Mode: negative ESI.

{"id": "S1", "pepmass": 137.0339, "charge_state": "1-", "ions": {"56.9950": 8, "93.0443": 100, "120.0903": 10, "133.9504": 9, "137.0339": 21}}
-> Best ion formula, uncertain: C6H5N2O2-. Confidence 0.52. Retention 3.8 min. Energy setting: 30.
Structure candidates for C6H6N2O2 [M-H]-, most likely first: Urocanic acid, O=C(O)C=Cc1cnc[nH]1 (27%) | something else (73%)
Peak assignments: 93.0443: C5H5N2- (loss of CO2) | 137.0339: precursor

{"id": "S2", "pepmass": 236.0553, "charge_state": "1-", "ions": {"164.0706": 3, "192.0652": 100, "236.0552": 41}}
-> C11H10NO5-; most likely C11H11NO5 as [M-H]-. No structure assigned. Confidence 0.87. Retention 3.9 min. Energy setting: 30.
Peak assignments: 192.0652: C10H10NO3- (loss of CO2) | 236.0552: precursor

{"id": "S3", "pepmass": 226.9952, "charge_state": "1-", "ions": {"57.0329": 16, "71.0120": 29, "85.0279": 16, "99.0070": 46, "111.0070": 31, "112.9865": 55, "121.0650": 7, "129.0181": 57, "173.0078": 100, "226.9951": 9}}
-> C6H8ClO7-; most likely C6H9ClO7 as [M-H]-. No structure assigned. Confidence 0.79. Retention 4.2 min. Energy setting: 30.
Structure candidates, most likely first: O=C1OC(C(O)CO)C2(O)OC12O as [M+Cl]- (8%) | 5-[(1S)-1,2-dihydroxyethyl]-4-hydroperoxyoxolane-2,3-dione, O=C1OC(C(O)CO)C(OO)C1=O as [M+Cl]- (7%) | 5-[(1S)-1,2-dihydroxyethyl]-3,3-dihydroxyoxolane-2,4-dione, O=C1OC(C(O)CO)C(=O)C1(O)O as [M+Cl]- (6%) | O=C(O)C(O)C(O)C(Cl)C(O)C(=O)O as [M-H]- (in silico) (4%) | something else (75%)
Peak assignments: 57.0329: C3H5O- (loss of C3H3ClO6) | 71.0120: C3H3O2- (loss of C3H5ClO5) | 85.0279: C4H5O2- (loss of C2H3ClO5) | 99.0070: C4H3O3- (loss of C2H5ClO4) | 111.0070: C5H3O3- (loss of CH5ClO4) | 112.9865: C4HO4- (loss of C2H7ClO3) | 129.0181: C5H5O4- (loss of CH3ClO3) | 173.0078: C6H5O6- (loss of H3ClO) | 226.9951: precursor

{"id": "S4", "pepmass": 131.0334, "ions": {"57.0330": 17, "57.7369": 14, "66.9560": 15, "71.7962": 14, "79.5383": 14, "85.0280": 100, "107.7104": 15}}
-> Best ion formula, uncertain: C5H7O4-. Confidence 0.85. Retention 4.3 min. Energy setting: 30.
Peak assignments: 57.0330: C3H5O- (loss of C2H2O3) | 85.0280: C4H5O2- (loss of CH2O2)

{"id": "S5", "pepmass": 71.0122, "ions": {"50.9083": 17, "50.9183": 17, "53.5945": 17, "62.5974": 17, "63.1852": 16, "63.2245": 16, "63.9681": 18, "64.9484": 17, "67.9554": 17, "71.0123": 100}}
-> Reads as inorganic or metal-containing ion. Confidence 0.65. Retention 4.4 min. Energy setting: 30.

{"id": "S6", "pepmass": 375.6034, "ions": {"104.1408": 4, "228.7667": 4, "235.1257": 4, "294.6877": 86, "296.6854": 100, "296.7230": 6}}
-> Reads as inorganic or metal-containing ion. Confidence 0.65. Retention 4.6 min. Energy setting: 30.

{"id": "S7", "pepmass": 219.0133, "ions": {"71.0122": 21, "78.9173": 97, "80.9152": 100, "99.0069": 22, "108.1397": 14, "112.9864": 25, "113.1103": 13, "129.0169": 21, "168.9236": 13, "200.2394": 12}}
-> Best ion formula, uncertain: C7H7O8-. Much of the strong signal is not assigned to this ion. Retention 4.6 min. Energy setting: 30.

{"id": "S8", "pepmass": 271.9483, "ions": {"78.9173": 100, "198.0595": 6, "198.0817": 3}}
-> Reads as inorganic or metal-containing ion. Confidence 0.65. Retention 4.7 min. Energy setting: 30.

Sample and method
MS platform: Thermo Q Exactive Plus Orbitrap
Method: HILIC, negative mode
Run type: pooled QC
Run details: material: Jejunum
Dataset: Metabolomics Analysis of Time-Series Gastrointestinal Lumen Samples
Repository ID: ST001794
